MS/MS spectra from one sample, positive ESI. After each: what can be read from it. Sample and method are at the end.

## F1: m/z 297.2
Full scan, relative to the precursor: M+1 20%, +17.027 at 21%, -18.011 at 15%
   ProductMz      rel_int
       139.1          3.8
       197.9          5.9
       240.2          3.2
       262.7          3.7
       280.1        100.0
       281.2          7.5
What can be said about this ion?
Best ion formula, uncertain: C18H33O3+. This scan alone may not settle the call. Elutes at 5559 s. Energy setting: 35.

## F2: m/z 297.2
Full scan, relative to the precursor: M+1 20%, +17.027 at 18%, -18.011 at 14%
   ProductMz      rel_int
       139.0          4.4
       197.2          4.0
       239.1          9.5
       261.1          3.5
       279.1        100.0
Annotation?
Ion formula C18H33O3+; adduct and structure open. This scan alone may not settle the call. Elutes at 5647 s. Energy setting: 35.

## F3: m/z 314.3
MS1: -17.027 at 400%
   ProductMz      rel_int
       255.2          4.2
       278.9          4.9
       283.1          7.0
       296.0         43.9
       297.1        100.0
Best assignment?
Best ion formula, uncertain: C18H36NO3+. Another ion of the same compound would help confirm this. Elutes at 5727 s. Energy setting: 35.

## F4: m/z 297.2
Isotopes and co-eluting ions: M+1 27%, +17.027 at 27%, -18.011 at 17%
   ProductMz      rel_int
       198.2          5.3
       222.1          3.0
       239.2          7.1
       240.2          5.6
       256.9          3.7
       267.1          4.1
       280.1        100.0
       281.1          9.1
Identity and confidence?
Best ion formula, uncertain: C18H33O3+. This scan alone may not settle the call. Elutes at 5724 s. Energy setting: 35.

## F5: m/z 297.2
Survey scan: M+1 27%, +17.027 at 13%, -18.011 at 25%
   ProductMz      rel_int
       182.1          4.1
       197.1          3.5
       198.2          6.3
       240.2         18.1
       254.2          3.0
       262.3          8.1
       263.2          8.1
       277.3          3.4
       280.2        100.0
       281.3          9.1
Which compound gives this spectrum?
Ion formula C18H33O3+; adduct and structure open. This scan alone may not settle the call. Elutes at 5688 s. Energy setting: 35.

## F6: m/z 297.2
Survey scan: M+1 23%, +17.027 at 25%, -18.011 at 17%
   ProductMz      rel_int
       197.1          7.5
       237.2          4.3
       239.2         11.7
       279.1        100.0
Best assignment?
Best ion formula, uncertain: C18H33O3+. This scan alone may not settle the call. Elutes at 5726 s. Energy setting: 35.

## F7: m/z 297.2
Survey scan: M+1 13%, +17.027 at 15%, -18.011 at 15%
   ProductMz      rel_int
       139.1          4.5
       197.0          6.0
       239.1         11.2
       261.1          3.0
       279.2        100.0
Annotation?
Ion formula C18H33O3+; adduct and structure open. This scan alone may not settle the call. Elutes at 5696 s. Energy setting: 35.

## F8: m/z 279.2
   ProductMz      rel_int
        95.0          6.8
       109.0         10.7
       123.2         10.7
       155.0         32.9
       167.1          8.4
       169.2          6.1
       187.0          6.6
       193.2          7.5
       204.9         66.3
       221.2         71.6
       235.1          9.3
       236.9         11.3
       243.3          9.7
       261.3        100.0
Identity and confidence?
Best ion formula, uncertain: C18H31O2+. Another ion of the same compound would help confirm this. The spectrum may be mixed. Elutes at 5563 s. Energy setting: 35.

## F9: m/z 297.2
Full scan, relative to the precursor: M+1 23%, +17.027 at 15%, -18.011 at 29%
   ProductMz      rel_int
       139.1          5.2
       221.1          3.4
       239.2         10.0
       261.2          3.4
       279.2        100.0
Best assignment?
Ion formula C18H33O3+; adduct and structure open. This scan alone may not settle the call. Elutes at 5625 s. Energy setting: 35.

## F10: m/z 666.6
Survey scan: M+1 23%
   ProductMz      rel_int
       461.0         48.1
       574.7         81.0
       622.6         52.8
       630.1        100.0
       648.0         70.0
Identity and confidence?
Reads as inorganic or metal-containing ion. Elutes at 5731 s. Energy setting: 35.

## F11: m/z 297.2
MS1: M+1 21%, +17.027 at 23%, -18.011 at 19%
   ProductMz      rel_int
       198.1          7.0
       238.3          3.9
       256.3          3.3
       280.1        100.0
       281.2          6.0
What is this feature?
Best ion formula, uncertain: C18H33O3+. This scan alone may not settle the call. Elutes at 5565 s. Energy setting: 35.

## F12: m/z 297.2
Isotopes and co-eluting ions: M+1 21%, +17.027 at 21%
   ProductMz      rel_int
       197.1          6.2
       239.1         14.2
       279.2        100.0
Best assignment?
Best ion formula, uncertain: C18H33O3+. This scan alone may not settle the call. Elutes at 5752 s. Energy setting: 35.

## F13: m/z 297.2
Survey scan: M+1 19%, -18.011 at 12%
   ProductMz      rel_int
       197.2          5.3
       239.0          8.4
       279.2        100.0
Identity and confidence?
Ion formula C18H33O3+; adduct and structure open. This scan alone may not settle the call. Elutes at 5621 s. Energy setting: 35.

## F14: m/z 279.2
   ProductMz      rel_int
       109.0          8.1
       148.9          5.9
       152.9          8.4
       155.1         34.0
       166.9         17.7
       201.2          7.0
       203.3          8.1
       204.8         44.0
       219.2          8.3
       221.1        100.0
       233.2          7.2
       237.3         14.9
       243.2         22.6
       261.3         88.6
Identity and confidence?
Best ion formula, uncertain: C18H31O2+. Another ion of the same compound would help confirm this. Elutes at 5559 s. Energy setting: 35.

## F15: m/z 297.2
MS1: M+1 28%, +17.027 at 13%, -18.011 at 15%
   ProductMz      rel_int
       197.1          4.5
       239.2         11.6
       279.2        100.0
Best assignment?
Ion formula C18H33O3+; adduct and structure open. This scan alone may not settle the call. Elutes at 5645 s. Energy setting: 35.

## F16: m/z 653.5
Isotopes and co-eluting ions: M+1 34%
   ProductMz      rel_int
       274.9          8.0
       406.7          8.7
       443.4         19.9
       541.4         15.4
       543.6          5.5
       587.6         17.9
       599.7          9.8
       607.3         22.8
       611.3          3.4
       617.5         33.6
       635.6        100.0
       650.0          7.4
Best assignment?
Reads as inorganic or metal-containing ion. Elutes at 5731 s. Energy setting: 35.

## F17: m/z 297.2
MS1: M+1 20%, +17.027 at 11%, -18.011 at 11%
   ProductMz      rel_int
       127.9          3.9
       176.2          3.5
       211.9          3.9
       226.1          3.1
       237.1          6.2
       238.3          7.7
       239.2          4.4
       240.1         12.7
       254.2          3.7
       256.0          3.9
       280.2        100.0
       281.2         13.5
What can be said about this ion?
Best ion formula, uncertain: C18H33O3+. This scan alone may not settle the call. Elutes at 5537 s. Energy setting: 35.

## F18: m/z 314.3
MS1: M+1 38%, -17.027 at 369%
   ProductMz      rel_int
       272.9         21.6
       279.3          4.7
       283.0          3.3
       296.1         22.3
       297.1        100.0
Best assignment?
Best ion formula, uncertain: C18H36NO3+. Another ion of the same compound would help confirm this. Elutes at 5731 s. Energy setting: 35.

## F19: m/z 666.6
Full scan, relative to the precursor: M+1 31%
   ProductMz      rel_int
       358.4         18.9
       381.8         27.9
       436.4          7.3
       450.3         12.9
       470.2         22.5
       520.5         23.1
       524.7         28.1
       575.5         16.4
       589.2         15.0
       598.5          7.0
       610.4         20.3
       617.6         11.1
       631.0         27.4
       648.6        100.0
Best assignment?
Reads as inorganic or metal-containing ion. Elutes at 5728 s. Energy setting: 35.

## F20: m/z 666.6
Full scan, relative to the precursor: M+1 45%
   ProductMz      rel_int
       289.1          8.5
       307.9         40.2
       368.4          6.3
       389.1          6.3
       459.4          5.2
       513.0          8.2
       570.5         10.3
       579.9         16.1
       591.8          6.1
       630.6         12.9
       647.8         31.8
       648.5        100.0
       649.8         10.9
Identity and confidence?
Reads as inorganic or metal-containing ion. Elutes at 5758 s. Energy setting: 35.

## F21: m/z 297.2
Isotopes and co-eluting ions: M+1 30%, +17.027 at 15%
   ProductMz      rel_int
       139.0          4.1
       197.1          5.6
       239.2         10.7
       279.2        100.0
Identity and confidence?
Ion formula C18H33O3+; adduct and structure open. This scan alone may not settle the call. Elutes at 5698 s. Energy setting: 35.

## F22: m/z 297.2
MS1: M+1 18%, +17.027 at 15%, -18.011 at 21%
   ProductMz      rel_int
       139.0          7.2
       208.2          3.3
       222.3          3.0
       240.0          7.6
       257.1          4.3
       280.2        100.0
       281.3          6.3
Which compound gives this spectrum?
Best ion formula, uncertain: C18H33O3+. This scan alone may not settle the call. Elutes at 5567 s. Energy setting: 35.

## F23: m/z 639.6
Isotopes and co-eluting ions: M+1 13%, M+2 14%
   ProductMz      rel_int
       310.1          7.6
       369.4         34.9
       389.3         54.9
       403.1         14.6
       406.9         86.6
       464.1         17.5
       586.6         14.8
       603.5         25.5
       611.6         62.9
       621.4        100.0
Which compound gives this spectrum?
Best ion formula, uncertain: C39H75O6+. Elutes at 5718 s. Energy setting: 35.

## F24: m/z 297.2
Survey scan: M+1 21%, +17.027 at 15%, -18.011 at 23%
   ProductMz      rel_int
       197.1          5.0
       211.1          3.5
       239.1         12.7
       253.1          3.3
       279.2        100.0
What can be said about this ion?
Best ion formula, uncertain: C18H33O3+. This scan alone may not settle the call. Elutes at 5549 s. Energy setting: 35.

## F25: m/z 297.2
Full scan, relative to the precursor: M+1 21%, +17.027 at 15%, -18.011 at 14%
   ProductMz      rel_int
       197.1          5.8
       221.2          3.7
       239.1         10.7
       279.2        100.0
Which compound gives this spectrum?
Ion formula C18H33O3+; adduct and structure open. This scan alone may not settle the call. Elutes at 5675 s. Energy setting: 35.

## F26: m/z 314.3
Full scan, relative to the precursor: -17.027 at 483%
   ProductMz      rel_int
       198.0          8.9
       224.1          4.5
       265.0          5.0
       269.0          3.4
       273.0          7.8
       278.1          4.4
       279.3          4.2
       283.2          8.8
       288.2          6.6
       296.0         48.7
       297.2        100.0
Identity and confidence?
Best ion formula, uncertain: C18H36NO3+. Another ion of the same compound would help confirm this. Elutes at 5563 s. Energy setting: 35.

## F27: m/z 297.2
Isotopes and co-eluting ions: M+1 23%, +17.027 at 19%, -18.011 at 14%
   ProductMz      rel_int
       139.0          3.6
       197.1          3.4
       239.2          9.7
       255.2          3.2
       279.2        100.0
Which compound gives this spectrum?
Best ion formula, uncertain: C18H33O3+. This scan alone may not settle the call. Elutes at 5570 s. Energy setting: 35.

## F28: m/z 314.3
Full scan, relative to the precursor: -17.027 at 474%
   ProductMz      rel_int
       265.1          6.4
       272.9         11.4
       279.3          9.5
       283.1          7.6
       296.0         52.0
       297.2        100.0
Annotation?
Best ion formula, uncertain: C18H36NO3+. Another ion of the same compound would help confirm this. Elutes at 5558 s. Energy setting: 35.

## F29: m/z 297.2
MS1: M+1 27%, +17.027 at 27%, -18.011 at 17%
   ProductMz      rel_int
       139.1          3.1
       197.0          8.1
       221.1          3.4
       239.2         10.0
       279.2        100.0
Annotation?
Best ion formula, uncertain: C18H33O3+. This scan alone may not settle the call. Elutes at 5724 s. Energy setting: 35.

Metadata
Mass spectrometer: LTQ-FT (Thermo Fisher Scientific)
This injection: blank or medium control
Study: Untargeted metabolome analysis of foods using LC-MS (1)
